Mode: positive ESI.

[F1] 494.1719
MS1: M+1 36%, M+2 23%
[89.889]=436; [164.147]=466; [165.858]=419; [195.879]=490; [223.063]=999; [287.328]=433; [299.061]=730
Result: Reads as siloxane background ion. A better scan would help confirm this. tR 127 s. CE 30.

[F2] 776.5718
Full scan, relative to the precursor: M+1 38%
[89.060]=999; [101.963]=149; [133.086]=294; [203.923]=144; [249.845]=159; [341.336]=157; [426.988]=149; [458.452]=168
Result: Small ions: 133.086 C6H13O3+, 89.060 C4H9O2+. Commonly read as 133.086 (polyethylene glycol unit), 89.060 (polyethylene glycol unit), though other structures fit. tR 122 s. CE 30.

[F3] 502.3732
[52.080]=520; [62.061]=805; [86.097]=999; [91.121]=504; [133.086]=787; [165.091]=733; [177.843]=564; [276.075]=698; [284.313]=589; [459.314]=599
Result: Ion formula probably C27H52NO7+. A better scan would help confirm this. The spectrum may be mixed. tR 122 s. CE 30.

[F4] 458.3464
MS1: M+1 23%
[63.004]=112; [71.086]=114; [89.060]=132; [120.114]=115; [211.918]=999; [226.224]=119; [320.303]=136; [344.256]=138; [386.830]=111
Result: Small ions: 89.060 C4H9O2+, 71.086 C5H11+. tR 125 s. CE 30.

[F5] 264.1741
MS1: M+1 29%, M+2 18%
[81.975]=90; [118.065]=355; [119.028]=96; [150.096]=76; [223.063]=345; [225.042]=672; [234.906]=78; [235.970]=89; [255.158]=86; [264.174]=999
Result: Reads as siloxane background ion. A better scan would help confirm this. tR 123 s. CE 30.

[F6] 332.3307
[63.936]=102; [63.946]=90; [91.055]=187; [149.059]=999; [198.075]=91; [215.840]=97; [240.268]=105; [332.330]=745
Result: The ion is C23H42N+. The spectrum may be mixed. tR 121 s. CE 30.

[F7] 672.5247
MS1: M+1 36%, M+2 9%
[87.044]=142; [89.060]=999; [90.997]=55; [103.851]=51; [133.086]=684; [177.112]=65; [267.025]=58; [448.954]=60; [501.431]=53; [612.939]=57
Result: Likely formula C34H70O11 ([M+NH4]+, ion C34H74NO11+). tR 124 s. CE 30.
Annotated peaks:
177.112 C8H17O4+
133.086 C6H13O3+
89.060 C4H9O2+
87.044 C4H7O2+
Candidates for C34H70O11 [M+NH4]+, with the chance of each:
28% CCCCCCCCCCCCCCOCCOCCOCCOCCOCCOCCOCCOCCOCCOCCO
5% CCCCCCCCCCCCC(C)OCCOCCOCCOCCOCCOCCOCCOCCOCCOCCO (in silico)
67% something else

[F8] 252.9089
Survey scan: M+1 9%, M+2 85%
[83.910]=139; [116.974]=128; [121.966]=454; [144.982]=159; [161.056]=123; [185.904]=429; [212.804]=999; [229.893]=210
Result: Reads as inorganic or metal-containing ion. tR 124 s. CE 30.

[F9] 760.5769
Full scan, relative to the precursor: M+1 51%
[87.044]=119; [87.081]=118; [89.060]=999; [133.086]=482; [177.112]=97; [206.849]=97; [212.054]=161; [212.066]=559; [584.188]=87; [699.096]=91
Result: Likely formula C38H78O13 ([M+NH4]+, ion C38H82NO13+). tR 120 s. CE 30.
Annotated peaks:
177.112 C8H17O4+
133.086 C6H13O3+
89.060 C4H9O2+
87.081 C5H11O+
87.044 C4H7O2+
Candidates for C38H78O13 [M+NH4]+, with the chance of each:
37% CCCCCCCCCCCCCCOCCOCCOCCOCCOCCOCCOCCOCCOCCOCCOCCOCCO
63% something else

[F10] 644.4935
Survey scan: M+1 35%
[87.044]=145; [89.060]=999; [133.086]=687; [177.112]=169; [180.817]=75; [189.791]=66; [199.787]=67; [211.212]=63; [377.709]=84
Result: Likely formula C32H66O11 ([M+NH4]+, ion C32H70NO11+). tR 122 s. CE 30.
Annotated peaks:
177.112 C8H17O4+
133.086 C6H13O3+
89.060 C4H9O2+
87.044 C4H7O2+
Candidates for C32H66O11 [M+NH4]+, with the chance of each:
20% CCCCCCCCCCCCOCCOCCOCCOCCOCCOCCOCCOCCOCCOCCO
6% CC(C)CC(C)CC(CC(C)C)OCCOCCOCCOCCOCCOCCOCCOCCOCCOCCO
4% CCCCCCCCCCC(C)OCCOCCOCCOCCOCCOCCOCCOCCOCCOCCO (in silico)
70% something else

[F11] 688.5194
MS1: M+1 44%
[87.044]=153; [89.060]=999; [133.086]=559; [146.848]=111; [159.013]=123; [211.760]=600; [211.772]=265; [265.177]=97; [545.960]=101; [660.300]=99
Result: Likely formula C34H70O12 ([M+NH4]+, ion C34H74NO12+). tR 124 s. CE 30.
Annotated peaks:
159.013 C2H7O8+
133.086 C6H13O3+
89.060 C4H9O2+
87.044 C4H7O2+
Candidates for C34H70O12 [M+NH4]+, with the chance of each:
30% CCCCCCCCCCCCOCCOCCOCCOCCOCCOCCOCCOCCOCCOCCOCCO
70% something else

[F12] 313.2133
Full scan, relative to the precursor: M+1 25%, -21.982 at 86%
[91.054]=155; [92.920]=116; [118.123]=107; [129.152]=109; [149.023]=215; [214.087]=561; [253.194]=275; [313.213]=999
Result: Small ions: 91.054 C7H7+. Commonly read as 91.054 (benzyl or tropylium), though other structures fit. tR 122 s. CE 30.

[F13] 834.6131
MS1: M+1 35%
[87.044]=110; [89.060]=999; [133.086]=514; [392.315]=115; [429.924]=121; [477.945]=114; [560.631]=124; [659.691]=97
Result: Tentatively CCCCCCCCCCCCCOCCOCCOCCOCCOCCOCCOCCOCCOCCOCCOCCOCCOCCOCCO or a related isomer (C41H84O15, [M+NH4]+). tR 125 s. CE 30.
Annotated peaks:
133.086 C6H13O3+
89.060 C4H9O2+
87.044 C4H7O2+
Candidates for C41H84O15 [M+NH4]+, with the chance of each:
38% CCCCCCCCCCCCCOCCOCCOCCOCCOCCOCCOCCOCCOCCOCCOCCOCCOCCOCCO
62% something else

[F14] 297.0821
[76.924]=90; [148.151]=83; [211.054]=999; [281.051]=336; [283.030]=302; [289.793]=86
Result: [M+Na]+ of C12H13F3N2O2; best candidate, uncertain: Fluzinamide, CNC(=O)N1CC(Oc2cccc(C(F)(F)F)c2)C1. tR 121 s. CE 30.
Annotated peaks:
281.051 C11H9F3N2NaO2+ (loss of CH4)
211.054 C9H10F2NaO2+ (loss of C3H3FN2)

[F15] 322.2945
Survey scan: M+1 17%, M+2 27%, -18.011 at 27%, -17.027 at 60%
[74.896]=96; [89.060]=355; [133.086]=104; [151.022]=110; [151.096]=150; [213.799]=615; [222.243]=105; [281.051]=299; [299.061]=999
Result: Small ions: 151.096 C6H15O4+, 89.060 C4H9O2+. Commonly read as 89.060 (polyethylene glycol unit), though other structures fit. tR 119 s. CE 30.

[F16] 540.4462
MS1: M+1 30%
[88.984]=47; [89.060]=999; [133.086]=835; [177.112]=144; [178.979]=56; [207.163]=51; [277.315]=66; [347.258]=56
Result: Tentatively CCCCCCCCCCCCCCOCCOCCOCCOCCOCCOCCOCCO or a related isomer (C28H58O8, [M+NH4]+). tR 128 s. CE 30.
Candidates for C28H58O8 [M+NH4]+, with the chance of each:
35% CCCCCCCCCCCCCCOCCOCCOCCOCCOCCOCCOCCO
65% something else

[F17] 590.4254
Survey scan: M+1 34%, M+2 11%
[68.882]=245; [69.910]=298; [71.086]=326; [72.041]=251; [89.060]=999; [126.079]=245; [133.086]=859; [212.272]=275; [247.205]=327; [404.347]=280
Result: [M+NH4]+ of C31H56O9; best candidate, uncertain: CCCCCCCCCc1ccc(OCCOCCOCCOCCOCCOCCOCCOCCO)cc1. tR 124 s. CE 30.
Annotated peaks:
71.086 C5H11+
Candidates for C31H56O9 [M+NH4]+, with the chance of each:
61% CCCCCCCCCc1ccc(OCCOCCOCCOCCOCCOCCOCCOCCO)cc1
39% something else

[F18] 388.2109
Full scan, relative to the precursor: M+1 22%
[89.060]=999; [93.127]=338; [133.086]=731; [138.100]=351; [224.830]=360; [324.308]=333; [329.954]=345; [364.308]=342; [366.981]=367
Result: Ion formula probably C22H30NO5+. A better scan would help confirm this. Some main peaks are unassigned, so the spectrum may be mixed. tR 120 s. CE 30.

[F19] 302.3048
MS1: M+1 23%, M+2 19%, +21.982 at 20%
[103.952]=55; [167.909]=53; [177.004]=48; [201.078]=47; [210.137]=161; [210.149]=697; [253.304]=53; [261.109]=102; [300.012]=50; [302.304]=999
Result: Ion formula probably C18H40NO2+. tR 124 s. CE 30.

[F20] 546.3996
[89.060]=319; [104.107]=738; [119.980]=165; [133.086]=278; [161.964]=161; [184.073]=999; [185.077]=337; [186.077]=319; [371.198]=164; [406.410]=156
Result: Small ions: 133.086 C6H13O3+, 104.107 C5H14NO+, 89.060 C4H9O2+. Commonly read as 133.086 (polyethylene glycol unit), 104.107 (choline), 89.060 (polyethylene glycol unit), though other structures fit. The spectrum may be mixed. tR 121 s. CE 30.

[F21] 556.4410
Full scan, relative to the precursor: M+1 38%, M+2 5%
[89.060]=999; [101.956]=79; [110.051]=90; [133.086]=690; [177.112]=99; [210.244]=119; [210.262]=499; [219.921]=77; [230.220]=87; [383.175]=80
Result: Tentatively Octaethylene glycol monododecyl ether, CCCCCCCCCCCCOCCOCCOCCOCCOCCOCCOCCOCCO or a related isomer (C28H58O9, [M+NH4]+). tR 128 s. CE 30.
Annotated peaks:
177.112 C8H17O4+
133.086 C6H13O3+
89.060 C4H9O2+
Candidates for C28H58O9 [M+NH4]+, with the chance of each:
39% Octaethylene glycol monododecyl ether, CCCCCCCCCCCCOCCOCCOCCOCCOCCOCCOCCOCCO
14% CCCCCCOCCOCCOCCOCCOCCOCCOCCOCCOCCCCCC
9% CCCCCCCOCCOCCOCCOCCOCCOCCOCCOCCOCCCCC
38% something else

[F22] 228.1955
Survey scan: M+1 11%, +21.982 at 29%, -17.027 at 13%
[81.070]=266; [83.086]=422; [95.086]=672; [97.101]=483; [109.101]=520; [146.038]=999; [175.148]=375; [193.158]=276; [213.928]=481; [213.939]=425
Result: The ion is C13H26NO2+. tR 122 s. CE 30.
Annotated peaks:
193.158 C13H21O+ (loss of H2O + NH3)
175.148 C13H19+ (loss of 2 H2O + NH3)
109.101 C8H13+ (loss of C5H13NO2)
97.101 C7H13+ (loss of C6H13NO2)
95.086 C7H11+ (loss of C6H15NO2)
83.086 C6H11+ (loss of C7H15NO2)
81.070 C6H9+ (loss of C7H17NO2)

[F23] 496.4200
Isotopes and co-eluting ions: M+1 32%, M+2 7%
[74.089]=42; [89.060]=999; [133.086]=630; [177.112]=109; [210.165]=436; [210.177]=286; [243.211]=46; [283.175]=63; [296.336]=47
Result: Tentatively 3,6,9,12,15,18-Hexaoxadotriacontan-1-ol, CCCCCCCCCCCCCCOCCOCCOCCOCCOCCOCCO or a related isomer (C26H54O7, [M+NH4]+). tR 128 s. CE 30.
Annotated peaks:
283.175 C12H27O7+
243.211 C18H27+
Candidates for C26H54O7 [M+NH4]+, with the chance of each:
27% 3,6,9,12,15,18-Hexaoxadotriacontan-1-ol, CCCCCCCCCCCCCCOCCOCCOCCOCCOCCOCCO
73% something else

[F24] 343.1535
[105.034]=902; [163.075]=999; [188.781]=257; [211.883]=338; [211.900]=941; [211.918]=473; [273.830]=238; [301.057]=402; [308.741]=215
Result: Likely formula C20H22O5 ([M+H]+, ion C20H23O5+). Some main peaks are unassigned, so the spectrum may be mixed. The spectrum may be mixed. tR 125 s. CE 30.

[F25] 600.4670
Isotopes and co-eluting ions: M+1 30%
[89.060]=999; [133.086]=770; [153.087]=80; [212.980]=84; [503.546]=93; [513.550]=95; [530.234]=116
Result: Tentatively Polidocanol, CCCCCCCCCCCCOCCOCCOCCOCCOCCOCCOCCOCCOCCO or a related isomer (C30H62O10, [M+NH4]+). tR 128 s. CE 30.
Annotated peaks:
133.086 C6H13O3+
89.060 C4H9O2+
Candidates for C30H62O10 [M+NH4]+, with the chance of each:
56% Polidocanol, CCCCCCCCCCCCOCCOCCOCCOCCOCCOCCOCCOCCOCCO
9% CCCCCCOCCOCCOCCOCCOCCOCCOCCOCCOCCOCCCCCC
9% CCCCCCCOCCOCCOCCOCCOCCOCCOCCOCCOCCOCCCCC
26% something else

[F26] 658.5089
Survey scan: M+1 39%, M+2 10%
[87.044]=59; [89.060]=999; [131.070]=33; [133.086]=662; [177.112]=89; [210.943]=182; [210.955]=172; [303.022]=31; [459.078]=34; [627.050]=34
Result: Likely formula C33H68O11 ([M+NH4]+, ion C33H72NO11+). Class: Organooxygen compounds. tR 127 s. CE 30.
Annotated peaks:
177.112 C8H17O4+
133.086 C6H13O3+
89.060 C4H9O2+
87.044 C4H7O2+
Candidates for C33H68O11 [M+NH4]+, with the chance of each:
15% C13-Alcohol-10-ethoxylate, CCCCCCCCCCCCCOCCOCCOCCOCCOCCOCCOCCOCCOCCOCCO
15% CCCCCCCCCCCC(C)OCCOCCOCCOCCOCCOCCOCCOCCOCCOCCO
5% CC(C)CCCCCCCCCCOCCOCCOCCOCCOCCOCCOCCOCCOCCOCCO
65% something else

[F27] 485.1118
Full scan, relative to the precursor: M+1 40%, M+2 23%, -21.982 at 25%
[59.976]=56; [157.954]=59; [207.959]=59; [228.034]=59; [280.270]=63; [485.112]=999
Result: Ion formula probably C23H21F3N2NaO3S+. Another ion of the same compound would help confirm this. tR 119 s. CE 30.

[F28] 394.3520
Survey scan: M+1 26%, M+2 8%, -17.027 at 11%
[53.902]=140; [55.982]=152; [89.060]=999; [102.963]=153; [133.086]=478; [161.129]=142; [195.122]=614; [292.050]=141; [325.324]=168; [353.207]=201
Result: Likely formula C21H44O5 ([M+NH4]+, ion C21H48NO5+). A better scan would help confirm this. tR 125 s. CE 30.
Annotated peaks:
195.122 C8H19O5+ (loss of C13H29N)
Candidates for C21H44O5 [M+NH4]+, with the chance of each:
14% 2-[2-[2-(2-tridecoxyethoxy)ethoxy]ethoxy]ethanol, CCCCCCCCCCCCCOCCOCCOCCOCCO
3% CCCCCCCCCCCC(C)OCCOCCOCCOCCO (in silico)
83% something else

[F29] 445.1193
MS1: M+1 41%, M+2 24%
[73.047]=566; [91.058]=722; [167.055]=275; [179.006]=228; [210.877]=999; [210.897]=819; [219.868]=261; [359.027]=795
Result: Reads as siloxane background ion. tR 119 s. CE 30.

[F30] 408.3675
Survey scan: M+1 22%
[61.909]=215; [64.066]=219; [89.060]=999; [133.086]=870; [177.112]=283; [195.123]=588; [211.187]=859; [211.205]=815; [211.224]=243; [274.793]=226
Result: Ion formula probably C22H50NO5+. The call may need more than this one scan. tR 127 s. CE 30.
Annotated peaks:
211.205 C14H27O+ (loss of C8H23NO4)
195.123 C8H19O5+
Candidates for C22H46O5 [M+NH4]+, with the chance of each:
19% 2-[2-[2-(2-tetradecoxyethoxy)ethoxy]ethoxy]ethanol, CCCCCCCCCCCCCCOCCOCCOCCOCCO
81% something else

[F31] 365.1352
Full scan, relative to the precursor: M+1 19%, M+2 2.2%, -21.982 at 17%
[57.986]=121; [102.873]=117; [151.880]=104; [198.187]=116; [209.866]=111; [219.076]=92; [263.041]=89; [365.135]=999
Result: The ion is C20H22NaO5+. Another ion of the same compound would help confirm this. tR 127 s. CE 30.

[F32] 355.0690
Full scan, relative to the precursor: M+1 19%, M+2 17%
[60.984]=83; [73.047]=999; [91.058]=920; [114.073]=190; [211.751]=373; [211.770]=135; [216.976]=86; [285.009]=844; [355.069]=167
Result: Reads as siloxane background ion. tR 124 s. CE 30.

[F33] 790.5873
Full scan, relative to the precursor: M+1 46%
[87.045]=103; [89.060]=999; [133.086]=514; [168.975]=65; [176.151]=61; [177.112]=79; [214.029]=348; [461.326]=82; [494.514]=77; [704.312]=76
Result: Ion formula probably C39H84NO14+. tR 124 s. CE 30.
Annotated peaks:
177.112 C8H17O4+
133.086 C6H13O3+
89.060 C4H9O2+
87.045 C4H7O2+
Candidates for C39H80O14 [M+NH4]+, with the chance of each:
28% CCCCCCCCCCCCCOCCOCCOCCOCCOCCOCCOCCOCCOCCOCCOCCOCCOCCO
72% something else

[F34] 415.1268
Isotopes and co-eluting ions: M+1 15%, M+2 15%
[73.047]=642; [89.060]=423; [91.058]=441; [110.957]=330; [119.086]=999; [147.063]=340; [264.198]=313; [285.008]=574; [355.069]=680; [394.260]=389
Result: Reads as siloxane background ion. tR 123 s. CE 30.

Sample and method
Acquired on: Thermo Q Exactive HF-X Orbitrap
Run type: pooled QC
Method: reversed phase C30, polarity switching
Sample: sample source: Plasma VLDL Fraction; chromatography: Reversed phase; Thermo Accucore C30 (150 x 2.1 mm, 2.6 µm); material: Blood (plasma); sec fraction: QC Pool
Data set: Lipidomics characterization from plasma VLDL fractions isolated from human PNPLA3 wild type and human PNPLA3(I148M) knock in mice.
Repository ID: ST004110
